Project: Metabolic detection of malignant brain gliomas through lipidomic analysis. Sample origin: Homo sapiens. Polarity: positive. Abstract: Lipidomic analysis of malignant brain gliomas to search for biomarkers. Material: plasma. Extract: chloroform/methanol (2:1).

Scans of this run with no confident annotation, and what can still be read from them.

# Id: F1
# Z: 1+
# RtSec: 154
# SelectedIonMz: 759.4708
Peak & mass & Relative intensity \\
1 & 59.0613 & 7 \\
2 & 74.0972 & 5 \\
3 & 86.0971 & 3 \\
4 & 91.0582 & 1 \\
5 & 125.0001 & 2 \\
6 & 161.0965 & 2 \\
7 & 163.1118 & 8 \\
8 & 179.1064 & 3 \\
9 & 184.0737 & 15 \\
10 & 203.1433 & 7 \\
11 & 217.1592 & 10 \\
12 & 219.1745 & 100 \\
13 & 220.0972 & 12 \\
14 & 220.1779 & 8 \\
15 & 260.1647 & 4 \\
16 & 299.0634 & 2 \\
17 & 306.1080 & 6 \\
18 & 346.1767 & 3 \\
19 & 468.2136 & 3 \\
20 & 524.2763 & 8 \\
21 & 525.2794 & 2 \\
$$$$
Small ions: 74.0972 C4H12N+, 59.0613 C2H7N2+. No formula scored well. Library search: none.

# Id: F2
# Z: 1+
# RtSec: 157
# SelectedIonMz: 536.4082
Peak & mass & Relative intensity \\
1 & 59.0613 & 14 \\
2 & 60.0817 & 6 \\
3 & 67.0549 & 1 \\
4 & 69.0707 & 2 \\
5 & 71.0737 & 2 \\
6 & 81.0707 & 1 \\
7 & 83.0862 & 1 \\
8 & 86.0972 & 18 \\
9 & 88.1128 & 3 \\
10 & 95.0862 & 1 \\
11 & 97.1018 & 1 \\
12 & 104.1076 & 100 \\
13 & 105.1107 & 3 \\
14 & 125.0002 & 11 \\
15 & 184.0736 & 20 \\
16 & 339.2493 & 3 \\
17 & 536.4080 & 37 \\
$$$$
Assigned ions: 125.0002 C2H6O4P+, 104.1076 C5H14NO+, 86.0972 C5H12N+, 60.0817 C3H10N+. Likely the lipid LPC O-20:1 (C28H58NO6P, [M+H]+). (p = 0.85)

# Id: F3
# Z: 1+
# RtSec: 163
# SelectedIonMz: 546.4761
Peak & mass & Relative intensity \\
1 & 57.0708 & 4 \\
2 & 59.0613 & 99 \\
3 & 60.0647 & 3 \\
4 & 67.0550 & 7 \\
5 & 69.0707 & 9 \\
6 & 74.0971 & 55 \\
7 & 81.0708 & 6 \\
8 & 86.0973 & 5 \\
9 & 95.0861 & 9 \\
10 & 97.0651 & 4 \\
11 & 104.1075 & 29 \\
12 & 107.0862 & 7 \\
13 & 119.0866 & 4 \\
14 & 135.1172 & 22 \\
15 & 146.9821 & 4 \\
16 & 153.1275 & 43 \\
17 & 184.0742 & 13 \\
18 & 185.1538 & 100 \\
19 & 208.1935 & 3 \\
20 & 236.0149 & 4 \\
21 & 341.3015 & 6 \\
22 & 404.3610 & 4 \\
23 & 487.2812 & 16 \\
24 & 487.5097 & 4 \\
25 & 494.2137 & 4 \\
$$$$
Small ions: 135.1172 C10H15+, 107.0862 C8H11+, 104.1075 C5H14NO+, 95.0861 C7H11+, 74.0971 C4H12N+, 69.0707 C5H9+, 67.0550 C5H7+, 59.0613 C2H7N2+. No formula scored well. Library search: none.

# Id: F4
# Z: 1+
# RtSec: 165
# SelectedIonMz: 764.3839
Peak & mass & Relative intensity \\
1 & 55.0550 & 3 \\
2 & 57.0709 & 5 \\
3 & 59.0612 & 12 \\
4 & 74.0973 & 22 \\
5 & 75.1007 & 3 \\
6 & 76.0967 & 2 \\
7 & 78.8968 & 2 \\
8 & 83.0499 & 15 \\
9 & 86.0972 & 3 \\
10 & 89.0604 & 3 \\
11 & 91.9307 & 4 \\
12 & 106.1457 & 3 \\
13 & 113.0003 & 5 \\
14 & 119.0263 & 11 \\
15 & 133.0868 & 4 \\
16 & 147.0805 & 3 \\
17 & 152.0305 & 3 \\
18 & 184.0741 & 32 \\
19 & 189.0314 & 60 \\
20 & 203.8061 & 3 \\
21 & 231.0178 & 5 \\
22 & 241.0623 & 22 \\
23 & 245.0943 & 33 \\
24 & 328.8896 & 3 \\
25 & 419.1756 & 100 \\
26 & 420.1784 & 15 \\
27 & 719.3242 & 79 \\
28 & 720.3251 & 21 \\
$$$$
Small ions: 74.0973 C4H12N+, 59.0612 C2H7N2+. No formula scored well. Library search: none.

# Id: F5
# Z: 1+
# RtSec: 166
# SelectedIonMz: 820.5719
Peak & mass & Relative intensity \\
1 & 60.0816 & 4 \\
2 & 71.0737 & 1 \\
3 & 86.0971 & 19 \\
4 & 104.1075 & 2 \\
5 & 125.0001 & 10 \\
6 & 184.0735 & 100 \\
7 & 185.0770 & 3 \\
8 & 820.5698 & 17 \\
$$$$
Assigned ions: 125.0001 C2H6O4P+, 86.0971 C5H12N+. Ion formula probably C43H83NO11P+. (p = 0.63)

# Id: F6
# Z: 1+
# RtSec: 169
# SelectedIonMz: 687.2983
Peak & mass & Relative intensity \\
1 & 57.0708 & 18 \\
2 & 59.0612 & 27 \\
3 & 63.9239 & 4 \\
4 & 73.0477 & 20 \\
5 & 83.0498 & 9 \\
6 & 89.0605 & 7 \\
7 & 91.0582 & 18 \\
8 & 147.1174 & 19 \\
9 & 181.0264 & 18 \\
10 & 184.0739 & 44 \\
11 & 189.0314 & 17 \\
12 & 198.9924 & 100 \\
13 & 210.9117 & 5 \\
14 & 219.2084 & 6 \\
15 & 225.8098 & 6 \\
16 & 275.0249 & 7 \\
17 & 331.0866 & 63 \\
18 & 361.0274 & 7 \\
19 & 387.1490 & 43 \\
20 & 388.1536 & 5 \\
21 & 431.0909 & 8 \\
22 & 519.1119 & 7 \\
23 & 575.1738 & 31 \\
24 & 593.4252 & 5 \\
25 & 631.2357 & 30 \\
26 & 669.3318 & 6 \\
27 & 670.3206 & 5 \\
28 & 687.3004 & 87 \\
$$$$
Neutral losses: C4H8 to 631.2357. Small ions: 147.1174 C11H15+, 89.0605 C4H9O2+, 59.0612 C2H7N2+, 57.0708 C4H9+. No formula scored well. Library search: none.

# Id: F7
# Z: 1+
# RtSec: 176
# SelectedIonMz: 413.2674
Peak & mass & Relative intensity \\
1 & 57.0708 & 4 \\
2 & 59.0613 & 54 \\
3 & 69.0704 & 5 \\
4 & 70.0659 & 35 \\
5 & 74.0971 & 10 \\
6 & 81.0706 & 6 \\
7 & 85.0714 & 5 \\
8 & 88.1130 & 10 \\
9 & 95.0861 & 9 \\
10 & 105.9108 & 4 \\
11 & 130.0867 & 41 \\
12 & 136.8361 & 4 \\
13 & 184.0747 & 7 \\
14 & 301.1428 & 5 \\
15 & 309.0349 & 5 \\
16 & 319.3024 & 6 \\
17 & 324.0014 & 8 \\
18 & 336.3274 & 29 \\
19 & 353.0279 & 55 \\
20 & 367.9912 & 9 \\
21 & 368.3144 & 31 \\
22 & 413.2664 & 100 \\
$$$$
Small ions: 95.0861 C7H11+, 88.1130 C5H14N+, 81.0706 C6H9+, 74.0971 C4H12N+, 70.0659 C4H8N+, 69.0704 C5H9+, 59.0613 C2H7N2+, 57.0708 C4H9+. No formula scored well. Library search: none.

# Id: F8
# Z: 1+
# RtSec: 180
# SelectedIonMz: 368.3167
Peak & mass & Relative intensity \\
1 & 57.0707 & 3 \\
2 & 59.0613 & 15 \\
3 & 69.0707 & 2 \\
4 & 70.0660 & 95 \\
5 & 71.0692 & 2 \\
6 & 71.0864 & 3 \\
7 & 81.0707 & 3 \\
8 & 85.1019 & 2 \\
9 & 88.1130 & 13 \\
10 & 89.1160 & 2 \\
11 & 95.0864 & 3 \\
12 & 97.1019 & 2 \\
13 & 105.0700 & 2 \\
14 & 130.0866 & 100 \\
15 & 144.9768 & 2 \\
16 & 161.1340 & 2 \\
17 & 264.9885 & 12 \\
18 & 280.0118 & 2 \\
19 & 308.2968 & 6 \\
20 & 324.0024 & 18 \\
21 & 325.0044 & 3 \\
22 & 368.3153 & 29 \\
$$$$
Fragments: 130.0866 C6H12NO2+, 88.1130 C5H14N+, 70.0660 C4H8N+. Ion formula probably C22H42NO3+. Possibly formed in the source. (p = 0.87)

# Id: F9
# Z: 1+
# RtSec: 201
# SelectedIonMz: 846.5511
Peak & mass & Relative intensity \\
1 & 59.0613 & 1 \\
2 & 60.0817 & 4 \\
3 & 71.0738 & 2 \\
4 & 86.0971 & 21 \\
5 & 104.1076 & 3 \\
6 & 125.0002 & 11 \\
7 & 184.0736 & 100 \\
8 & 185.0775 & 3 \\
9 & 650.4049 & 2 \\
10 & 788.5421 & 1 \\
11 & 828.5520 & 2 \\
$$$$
Tentatively the lipid PC 36:4;O4 (C44H80NO12P, [M+H]+). (p = 0.51)

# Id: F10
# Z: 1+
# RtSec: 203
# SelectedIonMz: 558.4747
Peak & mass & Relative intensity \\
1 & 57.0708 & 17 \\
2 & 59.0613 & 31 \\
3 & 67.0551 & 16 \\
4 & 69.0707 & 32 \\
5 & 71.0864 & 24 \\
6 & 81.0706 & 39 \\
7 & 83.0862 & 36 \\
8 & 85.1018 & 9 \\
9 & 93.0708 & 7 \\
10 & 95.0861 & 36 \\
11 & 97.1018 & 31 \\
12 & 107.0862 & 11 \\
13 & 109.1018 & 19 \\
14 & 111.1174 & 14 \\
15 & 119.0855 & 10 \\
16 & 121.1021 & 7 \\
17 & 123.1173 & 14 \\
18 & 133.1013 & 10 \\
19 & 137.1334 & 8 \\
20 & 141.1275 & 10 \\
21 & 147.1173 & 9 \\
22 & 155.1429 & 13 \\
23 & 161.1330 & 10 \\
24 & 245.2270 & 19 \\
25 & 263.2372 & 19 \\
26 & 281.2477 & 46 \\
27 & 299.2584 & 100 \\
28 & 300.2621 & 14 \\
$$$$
Ion C32H64NO6+, likely [M+NH4]+ of C32H60O6; structure open. A better scan would help confirm this. (p = 0.84)

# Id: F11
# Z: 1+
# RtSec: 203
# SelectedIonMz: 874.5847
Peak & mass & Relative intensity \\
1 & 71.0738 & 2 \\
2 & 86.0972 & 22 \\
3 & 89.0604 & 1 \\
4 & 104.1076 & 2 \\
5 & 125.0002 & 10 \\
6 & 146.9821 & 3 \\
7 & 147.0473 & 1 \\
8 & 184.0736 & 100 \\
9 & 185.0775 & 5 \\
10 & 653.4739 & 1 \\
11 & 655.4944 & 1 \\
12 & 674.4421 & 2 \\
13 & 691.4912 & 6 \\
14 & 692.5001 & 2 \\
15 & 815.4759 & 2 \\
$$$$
Ion formula probably C44H86NNaO12P+. Another ion of the same compound would help confirm this. (p = 0.58)

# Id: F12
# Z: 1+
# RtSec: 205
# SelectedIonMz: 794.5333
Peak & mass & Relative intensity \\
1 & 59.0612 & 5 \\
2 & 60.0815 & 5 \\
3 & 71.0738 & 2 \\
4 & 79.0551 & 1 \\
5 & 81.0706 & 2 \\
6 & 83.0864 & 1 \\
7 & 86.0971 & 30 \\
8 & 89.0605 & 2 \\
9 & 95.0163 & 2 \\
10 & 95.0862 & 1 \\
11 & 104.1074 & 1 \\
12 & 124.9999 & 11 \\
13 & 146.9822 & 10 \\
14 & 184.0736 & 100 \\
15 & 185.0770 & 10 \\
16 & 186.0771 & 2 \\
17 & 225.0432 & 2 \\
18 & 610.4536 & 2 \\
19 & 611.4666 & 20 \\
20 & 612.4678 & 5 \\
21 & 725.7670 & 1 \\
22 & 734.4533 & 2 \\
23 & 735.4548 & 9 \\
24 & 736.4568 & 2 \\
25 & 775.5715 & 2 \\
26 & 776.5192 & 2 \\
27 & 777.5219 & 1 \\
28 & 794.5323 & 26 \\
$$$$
Ion formula probably C44H77NO9P+. Another ion of the same compound would help confirm this. (p = 0.79)

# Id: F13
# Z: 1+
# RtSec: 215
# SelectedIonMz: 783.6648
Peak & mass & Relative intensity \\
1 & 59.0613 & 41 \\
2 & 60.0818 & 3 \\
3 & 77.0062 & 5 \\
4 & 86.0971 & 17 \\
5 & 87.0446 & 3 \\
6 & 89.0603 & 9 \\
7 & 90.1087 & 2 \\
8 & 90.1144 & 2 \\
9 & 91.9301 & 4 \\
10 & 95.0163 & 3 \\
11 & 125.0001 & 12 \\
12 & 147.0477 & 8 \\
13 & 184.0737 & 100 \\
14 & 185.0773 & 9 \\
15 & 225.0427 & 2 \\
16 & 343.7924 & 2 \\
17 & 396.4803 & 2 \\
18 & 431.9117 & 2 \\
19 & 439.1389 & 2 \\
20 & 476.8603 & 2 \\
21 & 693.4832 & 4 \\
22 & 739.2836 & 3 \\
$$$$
Small ions: 89.0603 C4H9O2+, 86.0971 C5H12N+, 59.0613 C2H7N2+. No formula scored well. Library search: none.

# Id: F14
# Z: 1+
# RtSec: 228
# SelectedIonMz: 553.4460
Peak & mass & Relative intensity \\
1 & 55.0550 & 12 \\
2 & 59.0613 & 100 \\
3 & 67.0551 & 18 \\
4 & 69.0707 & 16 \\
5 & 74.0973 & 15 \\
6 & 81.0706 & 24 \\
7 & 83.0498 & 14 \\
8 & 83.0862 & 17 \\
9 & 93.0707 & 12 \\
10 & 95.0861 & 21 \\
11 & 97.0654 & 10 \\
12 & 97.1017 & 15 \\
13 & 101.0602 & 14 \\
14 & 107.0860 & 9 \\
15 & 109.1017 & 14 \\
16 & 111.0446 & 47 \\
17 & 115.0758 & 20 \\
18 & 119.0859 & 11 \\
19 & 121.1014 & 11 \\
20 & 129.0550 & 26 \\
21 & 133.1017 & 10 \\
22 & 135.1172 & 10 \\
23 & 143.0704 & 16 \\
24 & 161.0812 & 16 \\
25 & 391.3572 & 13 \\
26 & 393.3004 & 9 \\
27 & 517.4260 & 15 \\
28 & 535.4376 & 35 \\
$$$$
Neutral losses: H2O to 535.4376, 2 H2O to 517.4260. Small ions: 97.1017 C7H13+, 95.0861 C7H11+, 83.0862 C6H11+, 81.0706 C6H9+, 74.0973 C4H12N+, 69.0707 C5H9+, 67.0551 C5H7+, 59.0613 C2H7N2+. Candidate ion formulas, none certain: C28H61N2O8+ (100% of fragment height). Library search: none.

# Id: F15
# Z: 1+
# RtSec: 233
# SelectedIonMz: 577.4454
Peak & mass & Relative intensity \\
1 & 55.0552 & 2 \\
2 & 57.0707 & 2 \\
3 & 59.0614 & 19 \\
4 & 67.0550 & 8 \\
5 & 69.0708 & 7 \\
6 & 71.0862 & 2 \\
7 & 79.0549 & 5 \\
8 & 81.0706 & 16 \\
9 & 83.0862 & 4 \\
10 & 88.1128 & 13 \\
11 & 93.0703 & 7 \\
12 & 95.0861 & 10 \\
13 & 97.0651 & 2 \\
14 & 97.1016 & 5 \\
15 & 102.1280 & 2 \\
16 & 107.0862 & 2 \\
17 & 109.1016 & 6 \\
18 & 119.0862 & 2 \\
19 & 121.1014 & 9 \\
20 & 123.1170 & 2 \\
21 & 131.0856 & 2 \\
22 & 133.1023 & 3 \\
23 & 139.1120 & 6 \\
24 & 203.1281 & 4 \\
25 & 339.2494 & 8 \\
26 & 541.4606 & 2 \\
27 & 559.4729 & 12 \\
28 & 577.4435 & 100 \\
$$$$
Small ions: 121.1014 C9H13+, 95.0861 C7H11+, 93.0703 C7H9+, 88.1128 C5H14N+, 81.0706 C6H9+, 69.0708 C5H9+, 67.0550 C5H7+, 59.0614 C2H7N2+. No formula scored well. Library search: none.

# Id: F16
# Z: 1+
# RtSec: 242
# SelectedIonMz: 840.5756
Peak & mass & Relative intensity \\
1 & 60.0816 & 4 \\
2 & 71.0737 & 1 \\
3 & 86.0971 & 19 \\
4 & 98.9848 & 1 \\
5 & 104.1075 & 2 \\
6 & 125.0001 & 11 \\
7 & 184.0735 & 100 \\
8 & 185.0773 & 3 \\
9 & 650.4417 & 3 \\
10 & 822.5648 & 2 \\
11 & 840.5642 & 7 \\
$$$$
Ion formula probably C44H84NNaO10P+. Another ion of the same compound would help confirm this. (p = 0.55)

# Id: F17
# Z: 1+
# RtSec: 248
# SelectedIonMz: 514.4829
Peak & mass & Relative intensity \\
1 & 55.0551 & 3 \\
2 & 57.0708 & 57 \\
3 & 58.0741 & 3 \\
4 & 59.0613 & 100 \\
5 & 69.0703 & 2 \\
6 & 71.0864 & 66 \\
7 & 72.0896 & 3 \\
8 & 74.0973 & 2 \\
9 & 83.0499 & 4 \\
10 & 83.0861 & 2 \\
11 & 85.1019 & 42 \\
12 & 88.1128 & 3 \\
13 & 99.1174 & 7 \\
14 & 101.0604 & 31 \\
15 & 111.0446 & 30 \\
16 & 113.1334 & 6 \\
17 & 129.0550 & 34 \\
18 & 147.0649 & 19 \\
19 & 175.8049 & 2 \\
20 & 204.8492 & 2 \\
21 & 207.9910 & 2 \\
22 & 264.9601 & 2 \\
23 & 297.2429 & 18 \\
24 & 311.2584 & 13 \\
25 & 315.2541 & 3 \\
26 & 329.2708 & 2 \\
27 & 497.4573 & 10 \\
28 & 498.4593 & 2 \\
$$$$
Neutral losses: NH3 to 497.4573. Fragments: 71.0864 C5H11+, 57.0708 C4H9+. Ion C31H64NO4+, likely [M+NH4]+ of C31H60O4; structure open. (p = 0.98).
Structure candidates for C31H60O4 [M+NH4]+, most likely first: 1-O-dodecyl 6-O-tridecyl hexanedioate, CCCCCCCCCCCCCOC(=O)CCCCC(=O)OCCCCCCCCCCCC (0.11) | CC(C)CCCCCCCCCCOC(=O)CCCCC(=O)OCCCCCCCCCC(C)C (in silico) (0.04) | something else (0.85)

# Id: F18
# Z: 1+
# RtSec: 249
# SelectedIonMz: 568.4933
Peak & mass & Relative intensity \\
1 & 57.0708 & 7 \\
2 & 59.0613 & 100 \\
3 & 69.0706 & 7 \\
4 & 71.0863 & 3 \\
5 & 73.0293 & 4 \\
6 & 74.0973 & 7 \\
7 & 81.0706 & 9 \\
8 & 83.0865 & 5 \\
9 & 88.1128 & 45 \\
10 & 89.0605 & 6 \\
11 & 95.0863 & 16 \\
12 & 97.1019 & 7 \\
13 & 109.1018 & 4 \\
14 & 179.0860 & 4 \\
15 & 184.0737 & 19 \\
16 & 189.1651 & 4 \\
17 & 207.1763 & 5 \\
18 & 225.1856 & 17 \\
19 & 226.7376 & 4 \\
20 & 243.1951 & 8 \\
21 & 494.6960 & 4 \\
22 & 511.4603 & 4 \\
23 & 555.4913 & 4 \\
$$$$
Small ions: 97.1019 C7H13+, 95.0863 C7H11+, 88.1128 C5H14N+, 81.0706 C6H9+, 74.0973 C4H12N+, 69.0706 C5H9+, 59.0613 C2H7N2+, 57.0708 C4H9+. No formula scored well. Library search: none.

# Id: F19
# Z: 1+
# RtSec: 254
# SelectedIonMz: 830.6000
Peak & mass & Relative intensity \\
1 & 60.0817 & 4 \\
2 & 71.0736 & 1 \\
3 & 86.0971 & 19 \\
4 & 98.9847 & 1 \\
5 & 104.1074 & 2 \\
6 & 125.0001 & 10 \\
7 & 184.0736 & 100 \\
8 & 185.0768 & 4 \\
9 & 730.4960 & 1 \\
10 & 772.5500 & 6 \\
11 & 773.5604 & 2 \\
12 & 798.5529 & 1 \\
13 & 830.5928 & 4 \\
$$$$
Assigned ions: 125.0001 C2H6O4P+, 86.0971 C5H12N+. Ion formula probably C49H85NO7P+.
